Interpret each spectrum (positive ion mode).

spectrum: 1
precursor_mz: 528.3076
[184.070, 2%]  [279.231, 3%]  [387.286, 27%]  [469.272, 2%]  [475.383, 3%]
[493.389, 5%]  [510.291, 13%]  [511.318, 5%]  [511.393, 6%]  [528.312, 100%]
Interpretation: Best ion formula, uncertain: C27H47NO7P+. This scan alone may not settle the call. Elutes at 94 s.

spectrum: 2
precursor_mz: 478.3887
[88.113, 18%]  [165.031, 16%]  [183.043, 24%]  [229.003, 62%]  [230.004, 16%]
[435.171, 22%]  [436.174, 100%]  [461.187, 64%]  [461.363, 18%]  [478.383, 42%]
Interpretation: Best ion formula, uncertain: C29H52NO4+. This scan alone may not settle the call. Some main peaks are unassigned, so the spectrum may be mixed. Elutes at 104 s.

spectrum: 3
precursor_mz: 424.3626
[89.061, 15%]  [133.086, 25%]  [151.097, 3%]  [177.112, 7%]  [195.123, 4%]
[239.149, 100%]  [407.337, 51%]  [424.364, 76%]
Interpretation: Likely Laureth-5, CCCCCCCCCCCCOCCOCCOCCOCCOCCO or a close isomer (C22H46O6, [M+NH4]+). Likely class: Organooxygen compounds. Confidence 0.78. Elutes at 101 s.
Peak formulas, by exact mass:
  239.149 C10H23O6+
  407.337 C22H47O6+ (NH3 lost)
  424.364 C22H50NO6+ precursor
Ranked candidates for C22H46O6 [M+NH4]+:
  Laureth-5, CCCCCCCCCCCCOCCOCCOCCOCCOCCO, p=0.78
  CCCCCCCCCCC(C)OCCOCCOCCOCCOCCO, p=0.04
  none of these, p=0.18

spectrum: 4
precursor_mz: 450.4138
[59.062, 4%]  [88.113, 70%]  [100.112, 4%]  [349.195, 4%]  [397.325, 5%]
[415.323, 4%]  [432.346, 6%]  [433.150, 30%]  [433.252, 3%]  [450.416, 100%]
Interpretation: Low-mass fragments fit 100.112 C6H14N+, 88.113 C5H14N+. No formula scored well. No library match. Elutes at 104 s.

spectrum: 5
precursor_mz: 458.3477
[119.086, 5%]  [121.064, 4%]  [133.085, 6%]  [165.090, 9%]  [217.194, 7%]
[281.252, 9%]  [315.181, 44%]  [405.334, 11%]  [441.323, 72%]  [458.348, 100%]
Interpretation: C25H48NO6+; most likely C25H44O6 as [M+NH4]+. No structure assigned. Likely class: Benzene and substituted derivatives. This scan alone may not settle the call. Confidence 0.92. Elutes at 88 s.
Peak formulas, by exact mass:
  119.086 C9H11+
  121.064 C8H9O+
  217.194 C16H25+
  315.181 C16H27O6+
  441.323 C25H45O6+ (NH3 lost)
  458.348 C25H48NO6+ precursor
Ranked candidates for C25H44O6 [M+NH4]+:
  CCCCCCC(C)(C)c1ccc(OCCOCCOCCOCCOCCO)cc1, p=0.45
  CCCCCCCCCc1ccc(OCCOCCOCCOCCOCCO)cc1, p=0.05
  CCC(C)CCC(CC)c1ccc(OCCOCCOCCOCCOCCO)cc1, p=0.03
  CCCCCC(C)(CC)c1ccc(OCCOCCOCCOCCOCCO)cc1, p=0.03
  none of these, p=0.44

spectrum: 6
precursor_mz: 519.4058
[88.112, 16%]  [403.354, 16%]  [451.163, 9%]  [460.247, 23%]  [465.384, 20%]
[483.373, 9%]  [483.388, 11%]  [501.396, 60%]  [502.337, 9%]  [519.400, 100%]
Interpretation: Best ion formula, uncertain: C32H55O5+. This scan alone may not settle the call. Elutes at 78 s.

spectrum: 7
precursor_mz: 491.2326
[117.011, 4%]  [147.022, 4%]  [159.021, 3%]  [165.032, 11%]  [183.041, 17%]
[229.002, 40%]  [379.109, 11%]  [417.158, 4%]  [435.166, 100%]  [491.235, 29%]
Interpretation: Best ion formula, uncertain: C23H41O7P2+. Elutes at 104 s.

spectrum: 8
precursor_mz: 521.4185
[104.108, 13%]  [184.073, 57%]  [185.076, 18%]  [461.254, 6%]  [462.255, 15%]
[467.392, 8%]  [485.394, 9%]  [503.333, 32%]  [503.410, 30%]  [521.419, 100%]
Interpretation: Neutral losses: H2O to 503.410. Low-mass fragments fit 104.108 C5H14NO+. No formula scored well. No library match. Elutes at 88 s.

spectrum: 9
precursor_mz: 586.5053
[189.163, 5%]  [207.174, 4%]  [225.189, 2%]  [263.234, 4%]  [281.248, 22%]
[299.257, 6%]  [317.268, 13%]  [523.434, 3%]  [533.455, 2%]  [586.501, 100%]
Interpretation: Tentative formulas, best first: C34H68NO6+ (score 0.52, explains 76%). The first would be C34H64O6 as [M+NH4]+. Assuming C34H68NO6+: assigned ions: 533.455 C34H61O4+, 523.434 C32H59O5+, 317.268 C18H37O4+, 299.257 C18H35O3+, 281.248 C18H33O2+, 207.174 C14H23O+, 189.163 C14H21+. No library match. Elutes at 107 s.

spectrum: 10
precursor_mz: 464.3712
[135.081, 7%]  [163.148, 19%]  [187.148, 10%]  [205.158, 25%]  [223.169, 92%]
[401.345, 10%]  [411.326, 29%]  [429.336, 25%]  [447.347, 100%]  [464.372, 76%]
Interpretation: C28H50NO4+; most likely C28H46O4 as [M+NH4]+. No structure assigned. Confidence 0.77. Elutes at 93 s.
Peak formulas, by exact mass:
  135.081 C9H11O+
  163.148 C12H19+
  187.148 C14H19+
  205.158 C14H21O+
  223.169 C14H23O2+
  411.326 C28H43O2+ (2 H2O + NH3 lost)
  429.336 C28H45O3+ (H2O + NH3 lost)
  447.347 C28H47O4+ (NH3 lost)
  464.372 C28H50NO4+ precursor

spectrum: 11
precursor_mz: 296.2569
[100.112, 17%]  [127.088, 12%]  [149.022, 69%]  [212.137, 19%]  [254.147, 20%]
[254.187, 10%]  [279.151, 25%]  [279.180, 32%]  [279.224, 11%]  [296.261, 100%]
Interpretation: Low-mass fragments fit 100.112 C6H14N+. No formula scored well. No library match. Elutes at 88 s.

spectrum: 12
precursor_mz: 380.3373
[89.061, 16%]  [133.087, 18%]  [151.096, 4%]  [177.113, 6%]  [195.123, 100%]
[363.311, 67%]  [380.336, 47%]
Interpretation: Likely 3,6,9,12-Tetraoxatetracosan-1-ol, CCCCCCCCCCCCOCCOCCOCCOCCO or a close isomer (C20H42O5, [M+NH4]+). Likely class: Organooxygen compounds. Confidence 0.79. Elutes at 103 s.
Peak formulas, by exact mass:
  151.096 C6H15O4+
  195.123 C8H19O5+
  363.311 C20H43O5+ (NH3 lost)
  380.336 C20H46NO5+ precursor
Ranked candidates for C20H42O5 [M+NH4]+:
  3,6,9,12-Tetraoxatetracosan-1-ol, CCCCCCCCCCCCOCCOCCOCCOCCO, p=0.79
  2-[2-[2-[2-(3-methylundecoxy)ethoxy]ethoxy]ethoxy]ethanol, CCCCCCCCC(C)CCOCCOCCOCCOCCO, p=0.04
  none of these, p=0.17

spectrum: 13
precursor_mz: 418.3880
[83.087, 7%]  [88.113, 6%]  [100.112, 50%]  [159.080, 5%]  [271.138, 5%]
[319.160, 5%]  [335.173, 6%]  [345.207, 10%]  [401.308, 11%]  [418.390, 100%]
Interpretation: Low-mass fragments fit 100.112 C6H14N+, 88.113 C5H14N+. No formula scored well. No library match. Elutes at 109 s.

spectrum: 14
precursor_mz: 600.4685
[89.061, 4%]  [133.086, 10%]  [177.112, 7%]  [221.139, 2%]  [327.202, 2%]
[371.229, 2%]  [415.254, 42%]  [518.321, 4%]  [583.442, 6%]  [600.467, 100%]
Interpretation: [M+NH4]+ of C30H62O10; a weak lead is Polidocanol, CCCCCCCCCCCCOCCOCCOCCOCCOCCOCCOCCOCCOCCO or something close to it. Confidence 0.66. Elutes at 92 s.
Peak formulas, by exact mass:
  133.086 C6H13O3+
  177.112 C8H17O4+
  221.139 C10H21O5+
  327.202 C14H31O8+
  371.229 C16H35O9+
  415.254 C18H39O10+
  583.442 C30H63O10+ (NH3 lost)
  600.467 C30H66NO10+ precursor
Ranked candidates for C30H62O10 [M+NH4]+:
  Polidocanol, CCCCCCCCCCCCOCCOCCOCCOCCOCCOCCOCCOCCOCCO, p=0.66
  CCCCCCCCCCC(C)OCCOCCOCCOCCOCCOCCOCCOCCOCCO (in silico), p=0.03
  none of these, p=0.31

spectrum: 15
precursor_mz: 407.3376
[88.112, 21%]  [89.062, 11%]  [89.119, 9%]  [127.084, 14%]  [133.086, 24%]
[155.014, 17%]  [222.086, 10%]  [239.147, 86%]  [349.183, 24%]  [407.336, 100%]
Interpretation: Best ion formula, uncertain: C22H47O6+. Elutes at 104 s.

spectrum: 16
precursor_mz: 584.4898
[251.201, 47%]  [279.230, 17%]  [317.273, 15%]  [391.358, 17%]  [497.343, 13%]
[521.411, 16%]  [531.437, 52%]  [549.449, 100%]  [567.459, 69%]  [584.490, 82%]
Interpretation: C34H66NO6+; most likely C34H62O6 as [M+NH4]+. No structure assigned. Confidence 0.86. Elutes at 106 s.
Peak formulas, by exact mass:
  251.201 C16H27O2+
  317.273 C21H35NO+•
  391.358 C26H47O2+
  549.449 C34H61O5+ (H2O + NH3 lost)
  567.459 C34H63O6+ (NH3 lost)
  584.490 C34H66NO6+ precursor
Ranked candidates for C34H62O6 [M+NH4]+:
  murisolinone, CCCCCCCCCCCC(O)C1CCC(C(O)CCCCCCCCCCC2CC(CC(C)=O)C(=O)O2)O1, p=0.43
  none of these, p=0.57

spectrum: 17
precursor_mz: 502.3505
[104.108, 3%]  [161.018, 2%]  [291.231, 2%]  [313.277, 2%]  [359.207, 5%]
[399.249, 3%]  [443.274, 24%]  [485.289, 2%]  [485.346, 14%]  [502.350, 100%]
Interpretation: Low-mass fragments fit 104.108 C5H14NO+. No formula scored well. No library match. Elutes at 91 s.

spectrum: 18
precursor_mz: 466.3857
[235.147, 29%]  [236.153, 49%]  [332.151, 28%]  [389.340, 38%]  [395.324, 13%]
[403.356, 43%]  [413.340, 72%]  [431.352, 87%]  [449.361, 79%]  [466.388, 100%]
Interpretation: Best ion formula, uncertain: C28H52NO4+. Confidence 0.76. Elutes at 109 s.
Peak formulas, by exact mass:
  235.147 C18H19+
  389.340 C26H45O2+ (C2H7NO2 lost)
  403.356 C27H47O2+ (CH5NO2 lost)
  413.340 C28H45O2+ (2 H2O + NH3 lost)
  431.352 C28H47O3+ (H2O + NH3 lost)
  449.361 C28H49O4+ (NH3 lost)
  466.388 C28H52NO4+ precursor
Ranked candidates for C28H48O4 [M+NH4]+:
  CC(C)CCCC(C)C1CCC2C(CC(=O)O)C(C3(C)CCC(O)CC3=O)CCC2(C)C1, p=0.21
  CC=CCC1C(CC)C=CC(CCCCCCCC(=O)O)C1CCCCCCCC(=O)O, p=0.03
  none of these, p=0.76

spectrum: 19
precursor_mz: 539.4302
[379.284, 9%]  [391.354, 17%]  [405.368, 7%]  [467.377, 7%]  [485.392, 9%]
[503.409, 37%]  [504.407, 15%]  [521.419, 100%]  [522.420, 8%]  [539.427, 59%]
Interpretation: Neutral losses: H2O to 521.419, 2 H2O to 503.409. No formula scored well. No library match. Elutes at 92 s.

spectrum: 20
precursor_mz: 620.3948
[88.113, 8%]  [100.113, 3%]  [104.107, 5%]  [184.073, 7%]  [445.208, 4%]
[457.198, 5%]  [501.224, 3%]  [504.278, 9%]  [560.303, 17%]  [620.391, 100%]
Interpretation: Best ion formula, uncertain: C31H59NO9P+. Elutes at 102 s.

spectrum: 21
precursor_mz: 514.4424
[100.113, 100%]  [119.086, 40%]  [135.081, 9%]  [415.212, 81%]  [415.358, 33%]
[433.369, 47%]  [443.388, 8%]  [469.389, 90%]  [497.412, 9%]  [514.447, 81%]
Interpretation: Low-mass fragments fit 119.086 C9H11+, 100.113 C6H14N+. No formula scored well. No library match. Elutes at 87 s.

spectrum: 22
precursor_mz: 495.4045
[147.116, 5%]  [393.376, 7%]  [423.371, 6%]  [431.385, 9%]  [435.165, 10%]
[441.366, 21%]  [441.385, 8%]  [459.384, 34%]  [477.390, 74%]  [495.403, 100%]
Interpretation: Composition C30H55O5+; not identified further. This scan alone may not settle the call. Elutes at 109 s.

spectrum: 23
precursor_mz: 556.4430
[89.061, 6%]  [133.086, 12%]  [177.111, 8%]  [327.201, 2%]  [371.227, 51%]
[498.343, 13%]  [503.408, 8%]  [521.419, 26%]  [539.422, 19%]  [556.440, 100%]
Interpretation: [M+NH4]+ of C28H58O9; a weak lead is Octaethylene glycol monododecyl ether, CCCCCCCCCCCCOCCOCCOCCOCCOCCOCCOCCOCCO or something close to it. Elutes at 92 s.

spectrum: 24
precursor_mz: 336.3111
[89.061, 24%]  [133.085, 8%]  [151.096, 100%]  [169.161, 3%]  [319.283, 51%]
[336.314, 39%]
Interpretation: Likely Triethylene Glycol Monododecyl Ether, CCCCCCCCCCCCOCCOCCOCCO or a close isomer (C18H38O4, [M+NH4]+). Likely class: Organooxygen compounds. Confidence 0.80. Elutes at 109 s.
Peak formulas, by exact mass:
  151.096 C6H15O4+
  336.314 C18H42NO4+ precursor
Ranked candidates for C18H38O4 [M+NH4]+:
  Triethylene Glycol Monododecyl Ether, CCCCCCCCCCCCOCCOCCOCCO, p=0.80
  2-[2-[2-(10-methylundecoxy)ethoxy]ethoxy]ethanol, CC(C)CCCCCCCCCOCCOCCOCCO, p=0.03
  none of these, p=0.17

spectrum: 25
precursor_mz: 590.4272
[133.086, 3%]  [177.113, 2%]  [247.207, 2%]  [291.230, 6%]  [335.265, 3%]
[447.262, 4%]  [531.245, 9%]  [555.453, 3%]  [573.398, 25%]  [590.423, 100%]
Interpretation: [M+NH4]+ of C31H56O9; a weak lead is CCCCCCCCCc1ccc(OCCOCCOCCOCCOCCOCCOCCOCCO)cc1 or something close to it. Likely class: Phenol ethers. Confidence 0.52. Elutes at 79 s.
Peak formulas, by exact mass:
  247.207 C17H27O+
  447.262 C22H39O9+
  573.398 C31H57O9+ (NH3 lost)
  590.423 C31H60NO9+ precursor
Ranked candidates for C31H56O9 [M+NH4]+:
  CCCCCCCCCc1ccc(OCCOCCOCCOCCOCCOCCOCCOCCO)cc1, p=0.43
  CCCCCCC(C)(C)c1ccc(OCCOCCOCCOCCOCCOCCOCCOCCO)cc1, p=0.11
  CCCCC(CCCC)c1ccc(OCCOCCOCCOCCOCCOCCOCCOCCO)cc1, p=0.04
  CCC(C)CCC(CC)c1ccc(OCCOCCOCCOCCOCCOCCOCCOCCO)cc1, p=0.04
  none of these, p=0.38

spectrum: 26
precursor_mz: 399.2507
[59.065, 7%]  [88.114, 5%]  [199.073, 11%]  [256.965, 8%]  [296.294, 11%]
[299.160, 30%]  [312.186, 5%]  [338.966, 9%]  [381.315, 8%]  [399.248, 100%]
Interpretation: [M+H]+ of C18H39O7P, probably Tri(butoxyethyl)phosphate, CCCCOCCOP(=O)(OCCOCCCC)OCCOCCCC. Elutes at 91 s.

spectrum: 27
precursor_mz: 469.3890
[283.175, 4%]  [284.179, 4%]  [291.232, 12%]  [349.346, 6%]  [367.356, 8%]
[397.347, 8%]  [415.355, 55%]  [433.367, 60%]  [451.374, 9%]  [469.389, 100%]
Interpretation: C28H53O5+; most likely C28H52O5 as [M+H]+. No structure assigned. Confidence 0.86. Elutes at 91 s.
Peak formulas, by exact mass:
  349.346 C24H45O+
  367.356 C24H47O2+
  397.347 C28H45O+ (H8O4 lost)
  433.367 C28H49O3+ (2 H2O lost)
  469.389 C28H53O5+ precursor

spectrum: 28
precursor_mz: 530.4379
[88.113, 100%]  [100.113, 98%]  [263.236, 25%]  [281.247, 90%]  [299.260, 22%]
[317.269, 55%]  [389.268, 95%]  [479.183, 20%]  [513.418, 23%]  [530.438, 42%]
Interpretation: Best ion formula, uncertain: C30H60NO6+. Confidence 0.77. Elutes at 79 s.
Peak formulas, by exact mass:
  263.236 C18H31O+
  281.247 C18H33O2+
  299.260 C18H35O3+
  317.269 C18H37O4+
  513.418 C30H57O6+ (NH3 lost)
  530.438 C30H60NO6+ precursor

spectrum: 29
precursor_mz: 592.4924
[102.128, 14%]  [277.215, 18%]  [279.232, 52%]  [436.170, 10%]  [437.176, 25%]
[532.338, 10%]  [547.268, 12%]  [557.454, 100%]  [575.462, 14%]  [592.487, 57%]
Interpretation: Best ion formula, uncertain: C36H66NO5+. This scan alone may not settle the call. Confidence 0.81. Elutes at 107 s.
Peak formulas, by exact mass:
  102.128 C6H16N+
  277.215 C18H29O2+
  279.232 C18H31O2+
  557.454 C36H61O4+ (H2O + NH3 lost)

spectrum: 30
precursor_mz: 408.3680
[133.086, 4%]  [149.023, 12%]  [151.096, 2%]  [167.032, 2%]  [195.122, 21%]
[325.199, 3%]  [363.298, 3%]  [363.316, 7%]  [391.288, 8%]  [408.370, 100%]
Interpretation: Composition C22H50NO5+; not identified further. This scan alone may not settle the call. Elutes at 106 s.

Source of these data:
Source: Homo sapiens
Method: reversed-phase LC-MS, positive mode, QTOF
Material: plasma
Clinical group: healthy control
Treatment: rest
Dataset: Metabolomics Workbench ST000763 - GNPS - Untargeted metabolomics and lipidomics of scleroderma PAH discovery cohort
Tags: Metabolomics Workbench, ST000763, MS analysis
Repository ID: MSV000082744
